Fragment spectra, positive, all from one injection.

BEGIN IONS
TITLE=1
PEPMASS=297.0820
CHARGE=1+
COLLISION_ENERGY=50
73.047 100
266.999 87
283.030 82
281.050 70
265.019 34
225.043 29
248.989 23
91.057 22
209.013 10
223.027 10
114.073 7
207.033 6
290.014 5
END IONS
Likely iron adduct ion: FeC10H25O4S+. Estimated probability 0.68. It comes off at 0.7 min.

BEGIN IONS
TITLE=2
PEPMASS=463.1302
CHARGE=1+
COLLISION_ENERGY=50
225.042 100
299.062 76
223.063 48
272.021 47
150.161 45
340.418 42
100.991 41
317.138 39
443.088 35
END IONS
Best ion formula, uncertain: C23H22F3N2O3S+. Estimated probability 0.52. It comes off at 0.7 min.
Peak formulas, by exact mass: 100.991 C3FNO2+•; 299.062 C16H9F2N2O2+; 317.138 C19H18F3N+•

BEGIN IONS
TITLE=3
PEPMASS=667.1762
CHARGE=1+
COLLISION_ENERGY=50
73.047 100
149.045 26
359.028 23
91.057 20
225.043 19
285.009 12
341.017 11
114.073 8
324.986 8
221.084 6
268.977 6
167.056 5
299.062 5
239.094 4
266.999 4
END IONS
Likely siloxane background ion. Estimated probability 0.95. It comes off at 0.7 min.

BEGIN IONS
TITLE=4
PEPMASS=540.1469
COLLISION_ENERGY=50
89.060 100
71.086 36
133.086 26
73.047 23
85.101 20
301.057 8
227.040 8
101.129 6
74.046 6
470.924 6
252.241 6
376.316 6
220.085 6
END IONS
Tentative formulas, best first: C25H27NNaO11+, score 0.51. If right, neutral C25H27NO11, [M+Na]+. Under C25H27NNaO11+: main product ions: 227.040 C6H11O9+, 133.086 C6H13O3+, 89.060 C4H9O2+, 85.101 C6H13+, 71.086 C5H11+. The spectrum may be mixed. It comes off at 0.7 min.

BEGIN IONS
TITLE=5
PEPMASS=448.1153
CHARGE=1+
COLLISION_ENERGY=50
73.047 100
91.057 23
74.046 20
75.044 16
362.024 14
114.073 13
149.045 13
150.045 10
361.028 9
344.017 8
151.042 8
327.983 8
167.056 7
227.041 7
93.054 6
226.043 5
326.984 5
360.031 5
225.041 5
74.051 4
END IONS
Likely metal adduct ion. This scan alone may not settle the call. Estimated probability 0.88. It comes off at 0.7 min.

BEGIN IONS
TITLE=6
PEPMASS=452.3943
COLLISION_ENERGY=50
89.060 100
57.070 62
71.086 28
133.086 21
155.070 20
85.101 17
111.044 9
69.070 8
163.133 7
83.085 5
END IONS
[M+NH4]+ of C24H50O6; a weak lead is CCCCCCCCCCCCCCOCCOCCOCCOCCOCCO or something close to it. Class: Organooxygen compounds. Estimated probability 0.51. It comes off at 0.7 min.
Peak formulas, by exact mass: 57.070 C4H9+; 69.070 C5H9+; 71.086 C5H11+; 83.085 C6H11+; 85.101 C6H13+; 111.044 C6H7O2+; 155.070 C8H11O3+; 163.133 C8H19O3+
Ranked candidates for C24H50O6 [M+NH4]+: CCCCCCCCCCCCCCOCCOCCOCCOCCOCCO 51%; none of these 49%

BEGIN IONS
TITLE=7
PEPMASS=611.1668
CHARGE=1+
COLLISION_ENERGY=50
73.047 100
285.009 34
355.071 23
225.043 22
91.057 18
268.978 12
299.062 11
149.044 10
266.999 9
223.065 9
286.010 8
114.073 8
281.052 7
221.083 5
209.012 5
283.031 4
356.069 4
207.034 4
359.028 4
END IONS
Likely siloxane background ion. Estimated probability 0.95. It comes off at 0.8 min.

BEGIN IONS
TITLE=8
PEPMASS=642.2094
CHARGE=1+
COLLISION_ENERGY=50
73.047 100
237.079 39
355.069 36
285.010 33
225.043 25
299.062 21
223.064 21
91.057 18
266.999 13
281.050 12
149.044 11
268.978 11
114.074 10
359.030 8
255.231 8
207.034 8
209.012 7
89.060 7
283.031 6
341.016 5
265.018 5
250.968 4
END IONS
Low-mass fragments fit 149.044 C5H9O5+, 89.060 C4H9O2+. It comes off at 0.8 min.

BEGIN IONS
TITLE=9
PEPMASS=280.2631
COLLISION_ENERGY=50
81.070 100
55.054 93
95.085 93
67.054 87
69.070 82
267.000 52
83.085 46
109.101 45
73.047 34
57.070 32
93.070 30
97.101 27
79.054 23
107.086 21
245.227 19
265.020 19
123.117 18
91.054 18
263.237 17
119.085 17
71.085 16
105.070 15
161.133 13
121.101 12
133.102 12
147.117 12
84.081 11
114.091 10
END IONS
A weak lead: FA 18:2 amide, C18H33NO, [M+H]+. Estimated probability 0.64. It comes off at 0.8 min.
Peak formulas, by exact mass: 55.054 C4H7+; 57.070 C4H9+; 67.054 C5H7+; 69.070 C5H9+; 71.085 C5H11+; 79.054 C6H7+; 81.070 C6H9+; 83.085 C6H11+; 84.081 C5H10N+; 91.054 C7H7+; 93.070 C7H9+; 95.085 C7H11+; 97.101 C7H13+; 105.070 C8H9+; 107.086 C8H11+; 109.101 C8H13+; 114.091 C6H12NO+; 119.085 C9H11+; 121.101 C9H13+; 123.117 C9H15+; 133.102 C10H13+; 147.117 C11H15+; 245.227 C18H29+ loss of H2O + NH3; 263.237 C18H31O+ loss of NH3

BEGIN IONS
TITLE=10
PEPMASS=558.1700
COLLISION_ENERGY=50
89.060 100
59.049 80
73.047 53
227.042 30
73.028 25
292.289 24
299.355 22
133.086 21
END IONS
Low-mass fragments fit 133.086 C6H13O3+, 89.060 C4H9O2+, 59.049 C3H7O+. Commonly read as 133.086 (polyethylene glycol unit), 89.060 (polyethylene glycol unit), though other structures fit. It comes off at 0.8 min.

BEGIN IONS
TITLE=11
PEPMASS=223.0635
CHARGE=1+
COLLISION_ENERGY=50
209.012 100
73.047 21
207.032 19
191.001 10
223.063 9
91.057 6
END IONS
Likely metal adduct ion. Estimated probability 0.55. It comes off at 0.8 min.

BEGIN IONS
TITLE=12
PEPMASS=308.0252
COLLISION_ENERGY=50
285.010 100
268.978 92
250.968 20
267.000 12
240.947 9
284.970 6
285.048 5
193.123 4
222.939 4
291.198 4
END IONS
Likely siloxane background ion. Estimated probability 0.95. It comes off at 0.8 min.

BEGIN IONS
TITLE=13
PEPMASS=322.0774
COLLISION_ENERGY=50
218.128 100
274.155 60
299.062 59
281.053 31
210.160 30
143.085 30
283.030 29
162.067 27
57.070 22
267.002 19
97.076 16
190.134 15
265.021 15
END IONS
Low-mass fragments fit 97.076 C5H9N2+, 57.070 C4H9+. It comes off at 0.8 min.

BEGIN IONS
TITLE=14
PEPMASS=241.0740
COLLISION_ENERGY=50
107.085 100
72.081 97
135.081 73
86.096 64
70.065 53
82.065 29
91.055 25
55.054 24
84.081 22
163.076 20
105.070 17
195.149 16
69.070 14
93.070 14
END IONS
Tentative formulas, best first: C11H14ClN2O2+, score 0.22. Low-mass fragments fit 135.081 C9H11O+, 107.085 C8H11+, 105.070 C8H9+, 93.070 C7H9+, 86.096 C5H12N+, 84.081 C5H10N+, 82.065 C5H8N+, 72.081 C4H10N+, 70.065 C4H8N+, 69.070 C5H9+, 55.054 C4H7+. Commonly read as 86.096 (leucine or isoleucine immonium), 84.081 (lysine or pipecolate immonium), 70.065 (proline immonium), though other structures fit. It comes off at 0.8 min.

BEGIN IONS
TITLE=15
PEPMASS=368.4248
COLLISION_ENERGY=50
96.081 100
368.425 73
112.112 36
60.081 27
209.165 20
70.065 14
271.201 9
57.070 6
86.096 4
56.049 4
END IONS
Best ion formula, uncertain: C25H54N+. It comes off at 0.8 min.

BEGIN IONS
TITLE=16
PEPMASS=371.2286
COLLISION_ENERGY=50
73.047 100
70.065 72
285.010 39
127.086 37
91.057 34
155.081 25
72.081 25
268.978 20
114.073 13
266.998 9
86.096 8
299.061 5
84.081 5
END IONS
Likely metal adduct ion. Estimated probability 0.88. The spectrum may be mixed. It comes off at 0.9 min.

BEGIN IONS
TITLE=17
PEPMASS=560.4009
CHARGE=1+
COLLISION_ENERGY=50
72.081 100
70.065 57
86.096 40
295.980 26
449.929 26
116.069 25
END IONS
Low-mass fragments fit 86.096 C5H12N+, 72.081 C4H10N+, 70.065 C4H8N+. Commonly read as 86.096 (leucine or isoleucine immonium), 70.065 (proline immonium), though other structures fit. It comes off at 1.8 min.

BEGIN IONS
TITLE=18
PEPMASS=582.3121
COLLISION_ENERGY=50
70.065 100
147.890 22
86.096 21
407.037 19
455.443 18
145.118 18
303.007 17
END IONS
Tentative formulas, best first: C26H48NO13+, score 0.22. Low-mass fragments fit 86.096 C5H12N+, 70.065 C4H8N+. Commonly read as 86.096 (leucine or isoleucine immonium), 70.065 (proline immonium), though other structures fit. It comes off at 2.0 min.

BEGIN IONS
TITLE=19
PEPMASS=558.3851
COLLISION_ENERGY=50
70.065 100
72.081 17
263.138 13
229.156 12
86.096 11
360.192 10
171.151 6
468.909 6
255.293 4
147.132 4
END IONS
Low-mass fragments fit 86.096 C5H12N+, 72.081 C4H10N+, 70.065 C4H8N+. Commonly read as 70.065 (proline immonium), though other structures fit. It comes off at 2.6 min.

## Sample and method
Mass spectrometer: Thermo Orbitrap Exploris 240
Run type: pooled QC
Run details: material: Bacterial cells
Dataset: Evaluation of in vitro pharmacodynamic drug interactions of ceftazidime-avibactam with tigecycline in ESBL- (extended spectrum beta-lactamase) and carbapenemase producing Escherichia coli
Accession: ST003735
